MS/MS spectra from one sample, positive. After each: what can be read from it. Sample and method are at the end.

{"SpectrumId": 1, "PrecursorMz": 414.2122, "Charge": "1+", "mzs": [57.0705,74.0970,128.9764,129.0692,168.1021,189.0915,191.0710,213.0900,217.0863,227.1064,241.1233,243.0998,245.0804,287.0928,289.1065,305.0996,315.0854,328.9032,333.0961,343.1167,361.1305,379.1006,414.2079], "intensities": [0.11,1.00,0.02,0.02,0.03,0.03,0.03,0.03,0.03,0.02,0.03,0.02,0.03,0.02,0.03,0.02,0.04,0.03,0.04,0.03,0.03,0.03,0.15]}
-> Fragments with one fitting formula: 74.0970 C4H12N+, 57.0705 C4H9+. RT 2.7 min.

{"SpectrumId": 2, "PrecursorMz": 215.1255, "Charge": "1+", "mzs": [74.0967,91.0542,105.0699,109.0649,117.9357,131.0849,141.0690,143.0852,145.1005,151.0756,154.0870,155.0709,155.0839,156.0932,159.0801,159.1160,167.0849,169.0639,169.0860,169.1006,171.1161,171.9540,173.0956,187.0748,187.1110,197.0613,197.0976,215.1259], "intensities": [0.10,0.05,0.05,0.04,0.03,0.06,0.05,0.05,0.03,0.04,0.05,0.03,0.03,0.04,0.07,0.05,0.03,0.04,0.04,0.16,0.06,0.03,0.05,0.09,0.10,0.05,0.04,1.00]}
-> Ion formula C9H20NaO4+; adduct and structure open. This ion alone may not settle the call. RT 2.7 min.

{"SpectrumId": 3, "PrecursorMz": 306.2064, "Charge": "1+", "mzs": [57.0706,74.0970,81.0706,124.0765,133.1016,139.0868,145.1013,174.0908,189.0916,204.1027,214.0885,218.0854,218.1179,220.1702,232.0978,246.1136,260.0957,260.1283,260.1652,260.1994,261.1243,262.1802,274.1103,288.0886,288.1250,288.1609,288.1975,306.2065], "intensities": [0.01,0.03,0.01,0.02,0.01,0.01,0.01,0.01,0.01,0.02,0.01,0.01,0.01,0.02,0.03,0.02,0.02,0.01,0.01,0.02,0.01,0.05,0.01,0.02,0.02,0.02,0.03,1.00], "label": ["C4H9+","C4H12N+","C6H9+","C7H10NO+","C10H13+","","C11H13+","","C12H13O2+","C12H14NO2+","","","C13H16NO2+ loss of C5H12O","C14H22NO+ loss of C4H6O2","","","","","C16H22NO2+ loss of C2H6O","","","C16H24NO2+ loss of C2H4O","","","","","C18H26NO2+ loss of H2O","C18H28NO3+ (precursor)"]}
-> Likely formula C18H27NO3 ([M+H]+, ion C18H28NO3+). RT 2.7 min.
Structure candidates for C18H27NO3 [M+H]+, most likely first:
  14% CC(C)CC1CN2CCc3cc(CO)c(O)cc3C2CC1O
  10% CC(C)CC1CN2CCc3cc(O)c(CO)cc3C2CC1O
  7% COc1cc2c(cc1O)CCN1CC(CC(C)C)C(O)CC21
  69% not listed

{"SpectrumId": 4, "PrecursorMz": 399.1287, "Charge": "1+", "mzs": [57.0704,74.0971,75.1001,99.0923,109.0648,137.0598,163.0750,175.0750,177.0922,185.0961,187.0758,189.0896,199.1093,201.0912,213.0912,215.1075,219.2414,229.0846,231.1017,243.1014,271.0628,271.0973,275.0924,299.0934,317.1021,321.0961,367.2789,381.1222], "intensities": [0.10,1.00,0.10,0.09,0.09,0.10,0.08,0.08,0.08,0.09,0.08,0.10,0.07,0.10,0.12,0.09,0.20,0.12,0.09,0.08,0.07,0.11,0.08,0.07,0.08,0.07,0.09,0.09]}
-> Best ion formula, uncertain: C18H23O10+. This scan alone may not settle the call. Much of the strong signal is not assigned to this ion. RT 2.7 min.

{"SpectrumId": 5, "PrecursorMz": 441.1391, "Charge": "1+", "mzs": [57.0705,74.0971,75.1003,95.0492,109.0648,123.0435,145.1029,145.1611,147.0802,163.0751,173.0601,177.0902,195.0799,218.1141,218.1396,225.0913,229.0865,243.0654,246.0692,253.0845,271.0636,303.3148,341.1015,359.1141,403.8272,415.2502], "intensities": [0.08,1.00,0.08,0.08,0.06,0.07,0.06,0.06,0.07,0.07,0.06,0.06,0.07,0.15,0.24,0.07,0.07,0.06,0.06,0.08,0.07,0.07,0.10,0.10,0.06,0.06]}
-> Fragments with one fitting formula: 109.0648 C7H9O+, 95.0492 C6H7O+, 74.0971 C4H12N+, 57.0705 C4H9+. RT 2.7 min.

{"SpectrumId": 6, "PrecursorMz": 311.1601, "Charge": "1+", "mzs": [74.0969,107.0858,126.0551,133.1013,135.0805,138.0913,147.0803,149.0957,154.0499,159.0803,161.0960,163.0756,173.0967,175.1118,177.0910,201.0918,203.1068,205.0851,219.1022,238.1070,247.0977,248.1278,265.1156,265.1530,293.1109,293.1499,294.1333,311.1616], "intensities": [0.24,0.20,0.45,0.21,0.26,0.28,0.21,0.33,1.00,0.26,0.24,0.27,0.22,0.19,0.26,0.29,0.21,0.32,0.24,0.24,0.28,0.37,0.22,0.27,0.26,0.28,0.33,0.79], "label": ["C4H12N+","C8H11+","C6H8NO2+","C10H13+","C9H11O+","C8H12NO+","C10H11O+","C10H13O+","C7H8NO3+","C11H11O+","C11H13O+","C10H11O2+","C12H13O+","C12H15O+","C11H13O2+","C13H13O2+","C13H15O2+","","C13H15O3+ loss of C2H8N2O2","","C14H15O4+ loss of CH8N2O","","","","","C15H21N2O4+ loss of H2O","","C15H23N2O5+ (precursor)"]}
-> Best ion formula, uncertain: C15H23N2O5+. RT 2.7 min.

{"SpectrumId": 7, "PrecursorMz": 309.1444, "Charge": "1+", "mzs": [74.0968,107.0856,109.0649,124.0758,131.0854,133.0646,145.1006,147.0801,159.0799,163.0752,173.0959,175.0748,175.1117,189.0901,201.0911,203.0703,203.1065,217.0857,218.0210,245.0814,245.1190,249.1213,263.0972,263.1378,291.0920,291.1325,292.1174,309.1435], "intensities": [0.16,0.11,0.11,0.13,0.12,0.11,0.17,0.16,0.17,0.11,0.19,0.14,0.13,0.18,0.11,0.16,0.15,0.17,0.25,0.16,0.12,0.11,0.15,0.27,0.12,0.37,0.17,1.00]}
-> Fragments with one fitting formula: 131.0854 C10H11+, 124.0758 C7H10NO+, 109.0649 C7H9O+, 107.0856 C8H11+, 74.0968 C4H12N+. RT 2.7 min.

{"SpectrumId": 8, "PrecursorMz": 372.1291, "Charge": "1+", "mzs": [57.0706,74.0971,87.0446,103.0393,147.0658,153.0547,173.0959,175.0761,201.0907,205.0847,213.0905,217.0856,219.2128,231.1032,245.0811,263.0909,273.1117,280.0812,290.1048,291.0859,291.1210,294.0979,309.0946,314.2143,319.1171,337.0911,337.1308,354.1188], "intensities": [0.09,1.00,0.03,0.23,0.03,0.03,0.03,0.03,0.04,0.03,0.03,0.03,0.10,0.03,0.03,0.03,0.05,0.03,0.03,0.03,0.04,0.03,0.04,0.03,0.04,0.03,0.04,0.03], "label": ["C4H9+","C4H12N+","","C4H7O3+","","","","","C13H13O2+","","","","","","","","","","","","","","","","","","",""]}
-> Best ion formula, uncertain: C16H22NO9+. RT 2.8 min.

{"SpectrumId": 9, "PrecursorMz": 416.1554, "Charge": "1+", "mzs": [57.0705,71.0496,74.0970,107.0860,173.0964,215.1041,219.1024,275.0892,289.1050,299.0923,317.1000,335.1108,337.9370,363.1099,372.1896,381.1132], "intensities": [0.11,0.03,1.00,0.03,0.02,0.02,0.02,0.02,0.04,0.02,0.05,0.07,0.02,0.03,0.02,0.05], "label": ["C4H9+","","","","","","","","","","","","","","",""]}
-> Best ion formula, uncertain: C18H26NO10+. This scan alone may not settle the call. RT 2.8 min.

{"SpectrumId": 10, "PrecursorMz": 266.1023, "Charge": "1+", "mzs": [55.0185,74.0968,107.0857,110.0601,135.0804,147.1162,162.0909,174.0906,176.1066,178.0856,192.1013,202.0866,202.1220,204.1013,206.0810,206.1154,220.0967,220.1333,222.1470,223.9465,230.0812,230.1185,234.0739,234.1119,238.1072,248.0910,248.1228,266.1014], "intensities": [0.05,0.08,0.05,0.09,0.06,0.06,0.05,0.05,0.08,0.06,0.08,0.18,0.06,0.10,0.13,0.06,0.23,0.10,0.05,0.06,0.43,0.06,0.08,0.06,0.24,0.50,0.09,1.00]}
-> Mass differences fit CO to 238.1072, 2 H2O to 230.0812, CH2O2 to 220.0967, CH2O2 + H2O to 202.0866. Fragments with one fitting formula: 135.0804 C9H11O+, 110.0601 C6H8NO+, 107.0857 C8H11+, 74.0968 C4H12N+. RT 2.8 min.

{"SpectrumId": 11, "PrecursorMz": 171.1492, "Charge": "1+", "mzs": [55.0550,67.0548,69.0707,71.0496,72.0450,79.0546,81.0703,83.0496,83.0861,85.0653,88.9085,89.0714,93.0705,97.0288,97.0649,107.0856,111.0443,111.0810,125.0596,125.0962,128.0620,143.0850,147.9449,148.9767,153.0551,153.0911,156.0936,171.1492], "intensities": [0.13,0.03,0.05,0.05,0.90,0.05,0.04,0.03,0.23,0.04,0.06,1.00,0.05,0.04,0.05,0.08,0.10,0.05,0.03,0.07,0.08,0.14,0.10,0.07,0.03,0.04,0.08,0.93], "label": ["C4H7+","","C5H9+","C4H7O+","C3H6NO+ loss of C6H13N","C6H7+ loss of C3H12N2O","","","C6H11+ loss of C3H8N2O","","","C3H9N2O+ loss of C6H10","C7H9+ loss of C2H10N2O","","C6H9O+ loss of C3H10N2","C8H11+ loss of CH8N2O","","C7H11O+ loss of C2H8N2","","C8H13O+ loss of CH6N2","","","","","","","","C9H19N2O+ (precursor)"]}
-> Tentatively 3-Cyclohexyl-1,1-dimethylurea, CN(C)C(=O)NC1CCCCC1 or a related isomer (C9H18N2O, [M+H]+). RT 2.8 min.
Structure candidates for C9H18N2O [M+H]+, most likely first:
  50% 3-Cyclohexyl-1,1-dimethylurea, CN(C)C(=O)NC1CCCCC1
  50% not listed

{"SpectrumId": 12, "PrecursorMz": 234.1490, "Charge": "1+", "mzs": [51.9216,73.0291,159.9316,160.0749,160.1118,188.1082,188.1432,190.0865,202.1226,206.0812,206.1180,216.0669,216.1032,216.1378,216.1752,219.1652,234.1488], "intensities": [0.01,0.01,0.01,0.01,0.01,0.02,0.04,0.03,0.03,0.01,0.02,0.01,0.02,0.03,0.01,0.04,1.00], "label": ["","C3H5O2+","","","C11H14N+ loss of C3H6O2","C12H14NO+ loss of C2H6O","C13H18N+ loss of CH2O2","C11H12NO2+ loss of C3H8","C13H16NO+ loss of CH4O","","C12H16NO2+ loss of C2H4","","","","","","C14H20NO2+ (precursor)"]}
-> Ion formula C14H20NO2+; adduct and structure open. This scan alone may not settle the call. RT 2.8 min.

{"SpectrumId": 13, "PrecursorMz": 342.1182, "Charge": "1+", "mzs": [57.0708,74.0971,105.0707,124.0764,125.0594,161.0602,171.0799,189.0910,191.1049,207.1015,216.1030,218.0828,222.0763,232.0968,233.0824,234.1127,249.7455,250.1063,250.1319,260.0965,261.1142,262.1106,271.0926,278.1041,296.1132,306.0971,307.1165,324.1078], "intensities": [0.08,1.00,0.05,0.07,0.06,0.06,0.05,0.07,0.05,0.06,0.05,0.06,0.05,0.07,0.05,0.05,0.05,0.07,0.09,0.09,0.05,0.05,0.05,0.16,0.08,0.10,0.05,0.12], "label": ["C4H9+","C4H12N+","C8H9+","C7H10NO+","C7H9O2+","C10H9O2+","","C12H13O2+","","C12H15O3+","C13H14NO2+","C12H12NO3+","C11H12NO4+","C13H14NO3+","C13H13O4+","C13H16NO3+","","","","","","","","","C14H18NO6+ loss of CH2O2","C15H16NO6+ loss of 2 H2O","","C15H18NO7+ loss of H2O"]}
-> Best ion formula, uncertain: C15H20NO8+. RT 2.8 min.

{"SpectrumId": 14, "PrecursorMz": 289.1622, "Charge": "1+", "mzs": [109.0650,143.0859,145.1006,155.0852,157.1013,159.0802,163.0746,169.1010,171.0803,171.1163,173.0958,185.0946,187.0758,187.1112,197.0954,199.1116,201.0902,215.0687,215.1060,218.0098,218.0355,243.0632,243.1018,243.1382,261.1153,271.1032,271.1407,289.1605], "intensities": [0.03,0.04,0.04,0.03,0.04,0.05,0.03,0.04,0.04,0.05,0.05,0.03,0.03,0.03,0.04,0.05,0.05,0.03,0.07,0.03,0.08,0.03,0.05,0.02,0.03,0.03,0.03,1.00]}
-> Fragments with one fitting formula: 157.1013 C12H13+, 143.0859 C11H11+, 109.0650 C7H9O+. RT 2.8 min.

{"SpectrumId": 15, "PrecursorMz": 224.0919, "Charge": "1+", "mzs": [98.0604,107.0859,109.0656,121.1024,135.0795,136.0757,146.0600,150.0910,153.9595,155.9754,164.0707,164.1061,168.0656,177.9565,178.0873,178.1227,182.0825,188.0698,192.0657,192.1022,196.0973,200.9723,206.0630,206.0818,206.1169,218.1297,218.1565,224.0918], "intensities": [0.02,0.02,0.02,0.02,0.02,0.04,0.02,0.02,0.02,0.07,0.10,0.02,0.01,0.04,0.05,0.01,0.03,0.02,0.03,0.03,0.02,0.03,0.02,0.13,0.03,0.04,0.04,1.00], "label": ["C5H8NO+","C8H11+","C7H9O+","C9H13+","","C8H10NO+ loss of C3H4O3","C9H8NO+ loss of C2H6O3","C9H12NO+ loss of C2H2O3","","","C9H10NO2+ loss of C2H4O2","","C8H10NO3+ loss of C3H4O","","C10H12NO2+ loss of CH2O2","","C9H12NO3+ loss of C2H2O","","C10H10NO3+ loss of CH4O","","C10H14NO3+ loss of CO","","","C11H12NO3+ loss of H2O","","","","C11H14NO4+ (precursor)"]}
-> Likely formula C11H13NO4 ([M+H]+, ion C11H14NO4+). RT 2.8 min.

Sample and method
Source given for the study: environmental samples
MS platform: Q Exactive
Material: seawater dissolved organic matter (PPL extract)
Setting: CTD cast seawater
Method: LC-MS/MS positive mode, Q Exactive
Dataset: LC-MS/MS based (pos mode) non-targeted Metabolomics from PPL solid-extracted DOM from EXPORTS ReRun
